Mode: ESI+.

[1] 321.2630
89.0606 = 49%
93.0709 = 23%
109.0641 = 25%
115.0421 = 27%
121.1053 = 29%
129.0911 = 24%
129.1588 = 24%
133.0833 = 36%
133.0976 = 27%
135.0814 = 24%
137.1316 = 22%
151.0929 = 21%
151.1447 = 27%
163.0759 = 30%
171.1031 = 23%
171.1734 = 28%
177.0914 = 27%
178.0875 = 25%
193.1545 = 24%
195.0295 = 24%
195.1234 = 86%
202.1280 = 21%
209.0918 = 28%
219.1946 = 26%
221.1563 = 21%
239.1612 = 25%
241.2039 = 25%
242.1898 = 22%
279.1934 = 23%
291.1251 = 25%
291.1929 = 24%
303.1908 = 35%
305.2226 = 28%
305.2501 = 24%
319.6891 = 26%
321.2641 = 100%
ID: Best ion formula, uncertain: C17H37O5+. This scan alone may not settle the call. Much of the strong signal is not assigned to this ion. RT 347 s.

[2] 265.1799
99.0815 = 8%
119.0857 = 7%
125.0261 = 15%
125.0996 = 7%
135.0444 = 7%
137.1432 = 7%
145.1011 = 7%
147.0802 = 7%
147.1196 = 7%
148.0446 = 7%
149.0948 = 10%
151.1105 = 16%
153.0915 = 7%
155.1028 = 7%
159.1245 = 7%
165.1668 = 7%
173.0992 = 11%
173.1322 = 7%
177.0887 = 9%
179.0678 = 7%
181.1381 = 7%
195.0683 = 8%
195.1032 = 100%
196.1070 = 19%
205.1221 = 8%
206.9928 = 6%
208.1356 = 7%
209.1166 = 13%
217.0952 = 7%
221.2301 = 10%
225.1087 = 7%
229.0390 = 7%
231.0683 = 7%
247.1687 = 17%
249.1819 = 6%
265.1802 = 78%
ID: Ion formula C16H25O3+; adduct and structure open. RT 349 s.

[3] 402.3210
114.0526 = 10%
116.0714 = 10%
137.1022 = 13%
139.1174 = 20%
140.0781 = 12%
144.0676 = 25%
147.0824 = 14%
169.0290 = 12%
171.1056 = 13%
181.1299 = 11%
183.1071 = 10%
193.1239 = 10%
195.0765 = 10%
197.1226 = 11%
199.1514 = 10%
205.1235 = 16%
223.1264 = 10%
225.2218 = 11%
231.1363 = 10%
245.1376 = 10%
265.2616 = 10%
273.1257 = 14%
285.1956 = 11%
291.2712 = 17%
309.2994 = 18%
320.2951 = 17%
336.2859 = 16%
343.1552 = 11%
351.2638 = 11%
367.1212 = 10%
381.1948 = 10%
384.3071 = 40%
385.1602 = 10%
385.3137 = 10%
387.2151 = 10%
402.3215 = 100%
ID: Best ion formula, uncertain: C22H44NO5+. This scan alone may not settle the call. RT 357 s.

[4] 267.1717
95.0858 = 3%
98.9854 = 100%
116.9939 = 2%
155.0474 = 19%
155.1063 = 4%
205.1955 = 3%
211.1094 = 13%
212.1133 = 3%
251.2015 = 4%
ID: Ion formula C12H28O4P+; adduct and structure open. This scan alone may not settle the call. RT 357 s.

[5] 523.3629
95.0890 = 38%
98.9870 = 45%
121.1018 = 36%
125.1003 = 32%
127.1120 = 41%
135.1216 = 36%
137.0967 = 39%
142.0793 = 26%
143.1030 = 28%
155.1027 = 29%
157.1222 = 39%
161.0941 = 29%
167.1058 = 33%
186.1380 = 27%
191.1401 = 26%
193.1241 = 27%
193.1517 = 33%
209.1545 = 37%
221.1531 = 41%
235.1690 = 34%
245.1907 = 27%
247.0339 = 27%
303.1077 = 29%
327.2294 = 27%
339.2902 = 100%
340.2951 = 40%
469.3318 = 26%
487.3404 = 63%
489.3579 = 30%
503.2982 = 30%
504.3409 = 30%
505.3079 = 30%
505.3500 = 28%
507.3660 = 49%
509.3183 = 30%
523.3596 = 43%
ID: Best ion formula, uncertain: C30H51O7+. RT 358 s.

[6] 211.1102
80.9803 = 6%
95.0483 = 6% <C6H7O+ (C2H13O3P lost)>
98.8909 = 5%
98.9847 = 100% <H4O4P+ (C8H16 lost)>
99.0452 = 5%
99.9872 = 4%
107.0883 = 7%
116.9993 = 12%
123.0756 = 5%
123.1153 = 6%
135.1206 = 14%
137.0943 = 6%
141.0894 = 6%
150.0590 = 6%
151.1105 = 7%
155.0493 = 14%
155.1052 = 4%
156.0475 = 4%
175.1449 = 10%
179.0891 = 7%
193.1240 = 2%
193.1583 = 5%
194.1587 = 5%
ID: Ion C8H20O4P+, likely [M+H]+ of C8H19O4P; structure open. This scan alone may not settle the call. Confidence 0.75. RT 360 s.

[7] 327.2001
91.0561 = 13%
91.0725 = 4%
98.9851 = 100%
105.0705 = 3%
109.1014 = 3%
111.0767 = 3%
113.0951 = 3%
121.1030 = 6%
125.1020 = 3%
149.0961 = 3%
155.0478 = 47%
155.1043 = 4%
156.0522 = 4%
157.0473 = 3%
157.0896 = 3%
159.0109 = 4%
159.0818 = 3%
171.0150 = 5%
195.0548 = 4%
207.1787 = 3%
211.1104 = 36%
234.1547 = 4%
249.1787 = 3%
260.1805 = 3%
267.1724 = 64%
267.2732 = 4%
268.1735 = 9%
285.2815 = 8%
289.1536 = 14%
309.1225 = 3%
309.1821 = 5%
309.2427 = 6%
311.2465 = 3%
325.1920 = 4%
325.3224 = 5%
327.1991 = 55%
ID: Best ion formula, uncertain: C18H31O3S+. This scan alone may not settle the call. Much of the strong signal is not assigned to this ion. RT 361 s.

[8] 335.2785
83.0888 = 3%
85.1002 = 7% <C6H13+>
88.0740 = 3%
89.0599 = 35%
90.0646 = 4%
99.1180 = 4%
107.0731 = 4%
108.0698 = 3%
118.0985 = 3%
133.0854 = 39%
134.0920 = 3%
141.1642 = 10% <C10H21+ (C8H18O5 lost)>
150.1321 = 5%
151.0958 = 5% <C6H15O4+ (C12H24O lost)>
153.1309 = 4%
164.1159 = 3%
173.0564 = 3%
175.0944 = 4%
177.1146 = 23%
178.1163 = 4%
185.1927 = 4%
195.1217 = 42% <C8H19O5+ (C10H20 lost)>
196.1218 = 5%
197.1340 = 3%
201.1598 = 3%
207.0587 = 4%
229.2144 = 8%
248.2310 = 3%
251.1598 = 4%
275.1899 = 3%
291.1895 = 3%
291.2459 = 3%
317.2063 = 4%
319.2591 = 4%
333.2699 = 3%
335.2792 = 100% <C18H39O5+ precursor>
ID: Best ion formula, uncertain: C18H39O5+. This scan alone may not settle the call. Confidence 0.55. RT 367 s.
Candidates for C18H38O5 [M+H]+, with the chance of each: 2-[2-[2-(2-decoxyethoxy)ethoxy]ethoxy]ethanol, CCCCCCCCCCOCCOCCOCCOCCO 0.21; 2-[2-[2-[2-(2-methylnonoxy)ethoxy]ethoxy]ethoxy]ethanol, CCCCCCCC(C)COCCOCCOCCOCCO 0.03; 2-[2-[2-[2-(3-methylnonoxy)ethoxy]ethoxy]ethoxy]ethanol, CCCCCCC(C)CCOCCOCCOCCOCCO 0.03; none of these 0.73

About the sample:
Organism or sample type: Homo sapiens
Acquired on: maXis
Preparation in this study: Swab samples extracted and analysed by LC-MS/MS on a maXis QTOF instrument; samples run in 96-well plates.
Material: skin of right hand
Data set: Amazon skin and environmental samples
Repository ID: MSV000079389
